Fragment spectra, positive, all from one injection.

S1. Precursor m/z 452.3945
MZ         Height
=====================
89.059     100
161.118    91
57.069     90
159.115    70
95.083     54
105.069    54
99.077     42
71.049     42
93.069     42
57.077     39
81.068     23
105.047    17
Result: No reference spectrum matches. No formula scored well. By mass alone: 105.069 C8H9+, 93.069 C7H9+, 89.059 C4H9O2+, 57.069 C4H9+. Commonly read as 89.059 (polyethylene glycol unit), though other structures fit. Retention 8.3 min.

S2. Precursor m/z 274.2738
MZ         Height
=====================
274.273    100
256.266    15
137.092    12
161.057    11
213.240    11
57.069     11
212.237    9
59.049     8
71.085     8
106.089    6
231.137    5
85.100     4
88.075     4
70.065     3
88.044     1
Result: The ion is C16H36NO2+. Retention 8.3 min.

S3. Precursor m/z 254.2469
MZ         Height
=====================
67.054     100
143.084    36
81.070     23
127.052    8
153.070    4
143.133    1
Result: Ion formula probably C16H32NO+. (p = 0.59). Retention 8.3 min.
Assigned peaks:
m/z 81.070 C6H9+ (loss of C10H23NO)
m/z 67.054 C5H7+ (loss of C11H25NO)

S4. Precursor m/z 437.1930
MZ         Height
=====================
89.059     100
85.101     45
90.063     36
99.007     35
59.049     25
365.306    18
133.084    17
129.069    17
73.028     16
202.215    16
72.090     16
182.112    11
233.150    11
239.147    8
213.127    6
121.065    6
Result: Tentatively Eplerenone, COC(=O)C1CC2=CC(=O)CCC2(C)C23OC2CC2(C)C(CCC24CCC(=O)O4)C13 (C24H30O6, [M+Na]+). This scan alone may not settle the call. (p = 0.64). Retention 8.3 min.
Assigned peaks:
m/z 213.127 C15H17O+
m/z 129.069 C10H9+
m/z 121.065 C8H9O+
m/z 99.007 C4H3O3+
m/z 85.101 C6H13+
m/z 73.028 C3H5O2+
m/z 59.049 C3H7O+
Ranked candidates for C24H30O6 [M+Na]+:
Eplerenone, COC(=O)C1CC2=CC(=O)CCC2(C)C23OC2CC2(C)C(CCC24CCC(=O)O4)C13 64%
none of these 36%

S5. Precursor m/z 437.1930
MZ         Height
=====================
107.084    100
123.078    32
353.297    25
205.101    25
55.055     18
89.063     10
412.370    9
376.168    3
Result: Ion formula probably C24H30NaO6+. This scan alone may not settle the call. (p = 0.82). Retention 8.3 min.
Assigned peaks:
m/z 205.101 C16H13+
m/z 123.078 C6H12NaO+
m/z 55.055 C4H7+
Ranked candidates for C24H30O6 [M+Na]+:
Eplerenone, COC(=O)C1CC2=CC(=O)CCC2(C)C23OC2CC2(C)C(CCC24CCC(=O)O4)C13 23%
none of these 77%

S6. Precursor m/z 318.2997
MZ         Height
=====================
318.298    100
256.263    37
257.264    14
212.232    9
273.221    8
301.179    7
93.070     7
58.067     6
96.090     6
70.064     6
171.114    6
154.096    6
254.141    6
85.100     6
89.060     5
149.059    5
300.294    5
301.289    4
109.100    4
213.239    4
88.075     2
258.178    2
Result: The ion is C18H40NO3+. Retention 8.3 min.

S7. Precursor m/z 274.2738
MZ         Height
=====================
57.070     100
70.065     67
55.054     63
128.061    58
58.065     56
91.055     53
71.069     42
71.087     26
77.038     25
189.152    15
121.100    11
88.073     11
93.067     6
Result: [M+H]+ of C16H35NO2; a weak lead is Lauryldiethanolamine, CCCCCCCCCCCCN(CCO)CCO or something close to it. (p = 0.61). Retention 8.3 min.
Assigned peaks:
m/z 121.100 C9H13+ (loss of C7H23NO2)
m/z 70.065 C4H8N+
m/z 58.065 C3H8N+
m/z 57.070 C4H9+
m/z 55.054 C4H7+
Ranked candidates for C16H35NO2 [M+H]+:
Lauryldiethanolamine, CCCCCCCCCCCCN(CCO)CCO 44%
3-[decyl(3-hydroxypropyl)amino]propan-1-ol, CCCCCCCCCCN(CCCO)CCCO 5%
none of these 51%

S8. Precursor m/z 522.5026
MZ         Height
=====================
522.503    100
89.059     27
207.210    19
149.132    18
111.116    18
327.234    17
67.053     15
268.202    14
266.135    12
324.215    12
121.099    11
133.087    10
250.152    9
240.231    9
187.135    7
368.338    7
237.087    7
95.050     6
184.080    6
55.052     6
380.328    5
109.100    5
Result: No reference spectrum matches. No formula scored well. By mass alone: 149.132 C11H17+, 133.087 C6H13O3+, 111.116 C8H15+, 95.050 C6H7O+, 89.059 C4H9O2+. Commonly read as 133.087 (polyethylene glycol unit), 89.059 (polyethylene glycol unit), though other structures fit. Retention 8.4 min.

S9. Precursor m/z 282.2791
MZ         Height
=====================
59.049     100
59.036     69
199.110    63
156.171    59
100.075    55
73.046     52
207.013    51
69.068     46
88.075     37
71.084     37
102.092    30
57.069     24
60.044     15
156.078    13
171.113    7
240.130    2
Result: Ion C18H36NO+, likely [M+H]+ of C18H35NO; structure open. Retention 8.4 min.

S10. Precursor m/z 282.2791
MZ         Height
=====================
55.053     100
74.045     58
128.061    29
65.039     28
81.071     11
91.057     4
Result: Ion formula probably C18H36NO+. (p = 0.83). Retention 8.4 min.
Assigned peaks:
m/z 65.039 C5H5+
m/z 55.053 C4H7+
Ranked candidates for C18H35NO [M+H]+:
2-Amino-3,14-octadecadien-1-ol, CCCC=CCCCCCCCCCC=CC(N)CO 8%
none of these 92%

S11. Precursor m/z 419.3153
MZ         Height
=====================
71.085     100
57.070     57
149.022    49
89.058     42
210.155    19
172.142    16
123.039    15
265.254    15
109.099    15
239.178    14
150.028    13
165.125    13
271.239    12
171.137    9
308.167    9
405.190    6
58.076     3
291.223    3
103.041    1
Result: Ion C26H43O4+, likely [M+H]+ of C26H42O4; structure open. Retention 8.4 min.

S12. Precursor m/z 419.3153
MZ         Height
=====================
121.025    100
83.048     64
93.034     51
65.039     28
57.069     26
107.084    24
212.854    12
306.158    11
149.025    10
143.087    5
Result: Ion C26H43O4+, likely [M+H]+ of C26H42O4; structure open. Retention 8.4 min.

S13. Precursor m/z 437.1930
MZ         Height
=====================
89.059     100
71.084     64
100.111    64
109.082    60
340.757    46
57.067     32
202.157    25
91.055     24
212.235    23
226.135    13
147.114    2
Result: Ion formula probably C24H30NaO6+. This scan alone may not settle the call. Retention 8.4 min.

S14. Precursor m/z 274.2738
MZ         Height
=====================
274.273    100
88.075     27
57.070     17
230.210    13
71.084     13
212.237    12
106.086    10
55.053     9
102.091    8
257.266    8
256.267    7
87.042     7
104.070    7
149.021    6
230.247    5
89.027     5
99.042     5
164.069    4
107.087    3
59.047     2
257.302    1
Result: [M+H]+ of C16H35NO2; a weak lead is Lauryldiethanolamine, CCCCCCCCCCCCN(CCO)CCO or something close to it. (p = 0.61). Retention 8.4 min.
Assigned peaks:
m/z 274.273 precursor
m/z 230.247 C14H32NO+ (loss of C2H4O)
m/z 212.237 C14H30N+ (loss of C2H6O2)
m/z 106.086 C4H12NO2+ (loss of C12H24)
m/z 104.070 C4H10NO2+ (loss of C12H26)
m/z 102.091 C5H12NO+ (loss of C11H24O)
m/z 88.075 C4H10NO+ (loss of C12H26O)
m/z 57.070 C4H9+
Ranked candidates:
Lauryldiethanolamine, CCCCCCCCCCCCN(CCO)CCO as [M+H]+ 44%
Palmitic acid, CCCCCCCCCCCCCCCC(=O)O as [M+NH4]+ 10%
none of these 46%

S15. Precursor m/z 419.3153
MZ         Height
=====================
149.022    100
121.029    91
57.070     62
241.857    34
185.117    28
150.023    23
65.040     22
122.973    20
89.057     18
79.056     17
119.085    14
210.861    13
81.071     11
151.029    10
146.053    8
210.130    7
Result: The ion is C26H43O4+. This scan alone may not settle the call. Retention 8.4 min.

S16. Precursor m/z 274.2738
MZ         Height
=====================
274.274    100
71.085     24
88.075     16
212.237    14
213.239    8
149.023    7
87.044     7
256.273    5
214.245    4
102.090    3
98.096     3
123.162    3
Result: The ion is C16H36NO2+. (p = 1.00). Retention 8.5 min.
Assigned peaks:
m/z 274.274 precursor
m/z 212.237 C14H30N+ (loss of C2H6O2)
m/z 98.096 C6H12N+ (loss of C10H24O2)
m/z 88.075 C4H10NO+ (loss of C12H26O)
m/z 87.044 C4H7O2+ (loss of C12H29N)
m/z 71.085 C5H11+
Ranked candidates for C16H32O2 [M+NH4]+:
Palmitic acid, CCCCCCCCCCCCCCCC(=O)O 30%
9,13-dimethyltetradecanoic acid, CC(C)CCCC(C)CCCCCCCC(=O)O 3%
none of these 67%

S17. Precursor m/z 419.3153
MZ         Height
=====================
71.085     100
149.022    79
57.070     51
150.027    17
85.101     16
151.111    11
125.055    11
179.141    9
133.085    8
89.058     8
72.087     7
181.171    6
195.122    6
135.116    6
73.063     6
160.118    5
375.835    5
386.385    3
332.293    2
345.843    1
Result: [M+H]+ of C26H42O4; a weak lead is Diisononyl phthalate, CC(C)CCCCCCOC(=O)c1ccccc1C(=O)OCCCCCCC(C)C or something close to it. Class: Benzene and substituted derivatives. This scan alone may not settle the call. (p = 0.65). Retention 8.5 min.
Assigned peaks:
m/z 151.111 C10H15O+
m/z 149.022 C8H5O3+
m/z 135.116 C10H15+
m/z 85.101 C6H13+
m/z 71.085 C5H11+
m/z 57.070 C4H9+
Ranked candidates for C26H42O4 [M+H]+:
Diisononyl phthalate, CC(C)CCCCCCOC(=O)c1ccccc1C(=O)OCCCCCCC(C)C 34%
Bis(3,5,5-trimethylhexyl) phthalate, CC(CCOC(=O)c1ccccc1C(=O)OCCC(C)CC(C)(C)C)CC(C)(C)C 8%
CC(C)CCCCCCCOC(=O)c1ccccc1C(=O)OCCCCCC(C)C 6%
Dinonyl phthalate, CCCCCCCCCOC(=O)c1ccccc1C(=O)OCCCCCCCCC 3%
bis(2,6-dimethylheptyl) benzene-1,2-dicarboxylate, CC(C)CCCC(C)COC(=O)c1ccccc1C(=O)OCC(C)CCCC(C)C 3%
none of these 46%

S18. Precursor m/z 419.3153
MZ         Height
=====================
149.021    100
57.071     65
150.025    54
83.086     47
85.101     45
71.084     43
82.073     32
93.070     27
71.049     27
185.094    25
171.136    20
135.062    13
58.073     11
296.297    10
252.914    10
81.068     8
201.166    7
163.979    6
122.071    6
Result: The ion is C26H43O4+. Retention 8.5 min.

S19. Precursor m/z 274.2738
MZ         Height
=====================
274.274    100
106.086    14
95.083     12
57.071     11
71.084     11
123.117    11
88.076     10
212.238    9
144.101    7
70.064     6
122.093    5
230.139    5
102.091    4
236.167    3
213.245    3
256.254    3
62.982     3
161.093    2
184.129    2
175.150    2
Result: The ion is C16H36NO2+. Retention 8.5 min.

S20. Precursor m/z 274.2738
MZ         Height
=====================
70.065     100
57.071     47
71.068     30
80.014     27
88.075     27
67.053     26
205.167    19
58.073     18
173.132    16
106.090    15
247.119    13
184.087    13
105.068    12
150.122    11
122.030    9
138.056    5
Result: Ion C16H36NO2+, likely [M+H]+ of C16H35NO2; structure open. Retention 8.5 min.

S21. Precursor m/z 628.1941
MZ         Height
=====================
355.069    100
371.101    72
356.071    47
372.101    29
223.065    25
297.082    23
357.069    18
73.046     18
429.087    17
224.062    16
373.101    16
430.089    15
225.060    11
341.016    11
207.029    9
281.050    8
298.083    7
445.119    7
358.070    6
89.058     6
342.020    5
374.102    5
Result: Likely siloxane background ion. (p = 0.95). Retention 8.5 min.

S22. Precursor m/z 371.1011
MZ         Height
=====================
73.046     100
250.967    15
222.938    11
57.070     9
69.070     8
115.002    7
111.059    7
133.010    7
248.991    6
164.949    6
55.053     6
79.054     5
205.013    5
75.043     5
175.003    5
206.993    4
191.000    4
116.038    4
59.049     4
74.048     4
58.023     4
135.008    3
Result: Likely siloxane background ion. (p = 0.95). Retention 8.5 min.

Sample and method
Sample origin: Tunicata
Instrument: 6545 Q-TOF LC/MS
Preparation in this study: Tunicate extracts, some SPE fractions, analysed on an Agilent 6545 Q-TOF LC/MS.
Material: tunicate
Method: Agilent 6545 Q-TOF LC/MS
Study: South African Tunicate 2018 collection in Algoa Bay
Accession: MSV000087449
